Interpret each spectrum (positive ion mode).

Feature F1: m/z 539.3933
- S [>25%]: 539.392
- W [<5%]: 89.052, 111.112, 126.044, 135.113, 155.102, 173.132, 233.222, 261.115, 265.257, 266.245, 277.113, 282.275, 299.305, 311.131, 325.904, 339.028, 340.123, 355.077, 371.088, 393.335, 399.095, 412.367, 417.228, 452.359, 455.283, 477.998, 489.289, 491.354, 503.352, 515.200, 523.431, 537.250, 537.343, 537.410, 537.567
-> Losses from the precursor: C6H10O4 to 393.335. Fragments with one fitting formula: 173.132 C13H17+. RT = 353 s

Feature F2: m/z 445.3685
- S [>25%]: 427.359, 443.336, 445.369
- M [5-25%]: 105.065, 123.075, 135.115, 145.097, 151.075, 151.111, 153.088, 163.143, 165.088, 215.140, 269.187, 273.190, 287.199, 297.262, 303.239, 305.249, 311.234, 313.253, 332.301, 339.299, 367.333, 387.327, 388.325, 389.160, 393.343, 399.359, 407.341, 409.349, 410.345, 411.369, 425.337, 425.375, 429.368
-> Ion formula probably C29H49O3+. RT = 336 s

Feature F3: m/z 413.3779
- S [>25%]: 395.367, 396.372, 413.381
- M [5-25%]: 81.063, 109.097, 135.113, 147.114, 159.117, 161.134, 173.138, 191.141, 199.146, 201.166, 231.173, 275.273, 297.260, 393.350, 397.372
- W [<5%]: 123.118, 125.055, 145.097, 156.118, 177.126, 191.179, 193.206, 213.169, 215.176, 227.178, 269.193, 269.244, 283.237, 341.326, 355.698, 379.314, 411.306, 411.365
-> Losses from the precursor: H2O to 395.367. Ranked ion formulas (unconfirmed): C29H49O+ (score 0.93, explains 57%). Under C29H49O+: peaks explained: 395.367 C29H47+, 275.273 C20H35+, 231.173 C16H23O+, 227.178 C17H23+, 215.176 C16H23+, 199.146 C15H19+, 191.179 C14H23+, 191.141 C13H19O+, 177.126 C12H17O+, 159.117 C12H15+, 123.118 C9H15+. RT = 340 s

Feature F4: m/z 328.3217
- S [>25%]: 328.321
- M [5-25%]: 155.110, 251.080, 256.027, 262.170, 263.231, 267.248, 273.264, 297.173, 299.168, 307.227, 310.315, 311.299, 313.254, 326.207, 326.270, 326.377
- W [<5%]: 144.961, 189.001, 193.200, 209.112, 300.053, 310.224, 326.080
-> Ion formula probably C20H42NO2+. RT = 321 s

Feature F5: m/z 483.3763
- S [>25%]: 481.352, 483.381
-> Ion formula probably C30H52NaO3+. This scan alone may not settle the call. RT = 332 s

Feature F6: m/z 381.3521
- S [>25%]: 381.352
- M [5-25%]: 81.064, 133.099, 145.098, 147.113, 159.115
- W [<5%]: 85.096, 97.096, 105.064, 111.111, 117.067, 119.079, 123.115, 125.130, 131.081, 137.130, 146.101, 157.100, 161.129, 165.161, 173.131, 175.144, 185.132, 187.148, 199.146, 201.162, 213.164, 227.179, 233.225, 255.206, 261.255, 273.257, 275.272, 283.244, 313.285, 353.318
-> Ion formula probably C28H45+. This scan alone may not settle the call. RT = 350 s.
Assigned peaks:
381.352 C28H45+ (precursor)
353.318 C26H41+ (loss of C2H4)
313.285 C23H37+ (loss of C5H8)
275.272 C20H35+
273.257 C20H33+
261.255 C19H33+
233.225 C17H29+
227.179 C17H23+
213.164 C16H21+
201.162 C15H21+
199.146 C15H19+
187.148 C14H19+
185.132 C14H17+
173.131 C13H17+
159.115 C12H15+
157.100 C12H13+
133.099 C10H13+
123.115 C9H15+

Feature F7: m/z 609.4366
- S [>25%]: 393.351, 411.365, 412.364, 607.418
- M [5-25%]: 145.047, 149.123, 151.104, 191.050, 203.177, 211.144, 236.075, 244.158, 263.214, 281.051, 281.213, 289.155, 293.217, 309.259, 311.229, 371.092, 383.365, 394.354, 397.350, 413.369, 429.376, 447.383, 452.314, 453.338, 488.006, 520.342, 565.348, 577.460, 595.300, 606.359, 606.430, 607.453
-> Ion formula probably C35H61O8+. RT = 323 s.
Assigned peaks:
453.338 C23H49O8+
447.383 C29H51O3+
411.365 C29H47O+
383.365 C28H47+
309.259 C23H33+
289.155 C21H21O+
203.177 C15H23+

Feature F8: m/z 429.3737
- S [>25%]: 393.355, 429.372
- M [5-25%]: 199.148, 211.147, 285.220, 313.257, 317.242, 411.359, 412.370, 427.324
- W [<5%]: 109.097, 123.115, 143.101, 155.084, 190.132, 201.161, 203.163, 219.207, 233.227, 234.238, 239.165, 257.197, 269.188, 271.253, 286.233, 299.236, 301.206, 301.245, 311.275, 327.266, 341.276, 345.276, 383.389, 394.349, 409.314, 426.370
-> Ion formula probably C29H49O2+. RT = 329 s

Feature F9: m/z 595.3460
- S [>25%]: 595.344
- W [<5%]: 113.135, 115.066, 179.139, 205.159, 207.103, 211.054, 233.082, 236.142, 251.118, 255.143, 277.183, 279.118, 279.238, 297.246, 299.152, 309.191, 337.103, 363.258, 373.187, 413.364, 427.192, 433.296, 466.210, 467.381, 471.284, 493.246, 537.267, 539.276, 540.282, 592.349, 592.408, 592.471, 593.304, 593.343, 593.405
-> Ion formula probably C30H52NaO10+. Another ion of the same compound would help confirm this. RT = 336 s

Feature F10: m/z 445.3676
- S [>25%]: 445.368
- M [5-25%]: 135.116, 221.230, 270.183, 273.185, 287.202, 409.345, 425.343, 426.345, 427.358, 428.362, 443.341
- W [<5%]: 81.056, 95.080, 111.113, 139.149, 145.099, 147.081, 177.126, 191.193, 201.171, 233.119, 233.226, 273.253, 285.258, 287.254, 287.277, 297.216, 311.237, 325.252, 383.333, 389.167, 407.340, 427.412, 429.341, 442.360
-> Ion formula probably C29H49O3+. RT = 342 s

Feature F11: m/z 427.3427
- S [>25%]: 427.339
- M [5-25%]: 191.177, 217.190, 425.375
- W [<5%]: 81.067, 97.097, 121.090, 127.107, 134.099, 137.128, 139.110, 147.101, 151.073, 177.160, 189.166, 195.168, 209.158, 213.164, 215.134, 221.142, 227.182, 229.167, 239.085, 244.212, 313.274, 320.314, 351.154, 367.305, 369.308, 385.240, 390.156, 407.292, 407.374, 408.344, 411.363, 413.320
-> Ion formula probably C25H47O5+. Another ion of the same compound would help confirm this. RT = 332 s

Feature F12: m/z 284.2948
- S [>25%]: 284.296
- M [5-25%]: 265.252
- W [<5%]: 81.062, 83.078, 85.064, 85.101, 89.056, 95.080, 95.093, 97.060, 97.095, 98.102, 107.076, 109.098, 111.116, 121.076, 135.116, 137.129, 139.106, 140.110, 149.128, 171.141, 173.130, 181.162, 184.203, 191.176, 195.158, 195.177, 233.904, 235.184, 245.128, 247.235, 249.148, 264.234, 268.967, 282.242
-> Ion formula probably C18H38NO+. RT = 332 s

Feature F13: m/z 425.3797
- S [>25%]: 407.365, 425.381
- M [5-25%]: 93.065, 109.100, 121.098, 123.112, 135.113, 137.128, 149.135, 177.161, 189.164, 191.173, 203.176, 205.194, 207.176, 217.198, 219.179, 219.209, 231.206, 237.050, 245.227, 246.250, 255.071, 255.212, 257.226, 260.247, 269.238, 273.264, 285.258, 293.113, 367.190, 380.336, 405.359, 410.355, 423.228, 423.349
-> Ion formula C30H49O+; adduct and structure open. RT = 352 s

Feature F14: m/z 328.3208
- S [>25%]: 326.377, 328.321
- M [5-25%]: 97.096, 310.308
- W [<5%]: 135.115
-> Ion formula probably C20H42NO2+. Some main peaks are unassigned, so the spectrum may be mixed. RT = 335 s

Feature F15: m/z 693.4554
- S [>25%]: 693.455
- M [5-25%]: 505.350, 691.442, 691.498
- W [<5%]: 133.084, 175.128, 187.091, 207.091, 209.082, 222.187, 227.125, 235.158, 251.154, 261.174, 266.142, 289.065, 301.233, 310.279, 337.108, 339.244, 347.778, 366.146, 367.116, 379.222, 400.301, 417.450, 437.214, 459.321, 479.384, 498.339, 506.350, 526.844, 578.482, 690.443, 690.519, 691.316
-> Ion formula C37H66NaO10+; adduct and structure open. Another ion of the same compound would help confirm this. RT = 344 s

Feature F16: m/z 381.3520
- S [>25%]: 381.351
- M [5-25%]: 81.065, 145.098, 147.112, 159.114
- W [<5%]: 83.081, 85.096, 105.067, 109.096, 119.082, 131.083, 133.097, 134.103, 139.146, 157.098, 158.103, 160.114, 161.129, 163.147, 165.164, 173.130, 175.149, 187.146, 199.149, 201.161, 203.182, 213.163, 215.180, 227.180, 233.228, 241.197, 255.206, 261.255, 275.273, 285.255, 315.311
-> Ion formula probably C28H45+. This scan alone may not settle the call. RT = 349 s

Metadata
Source: Homo sapiens
Instrument: maXis
Run details: clinical group: healthy; material: skin
Project: DrugMetabolism
Repository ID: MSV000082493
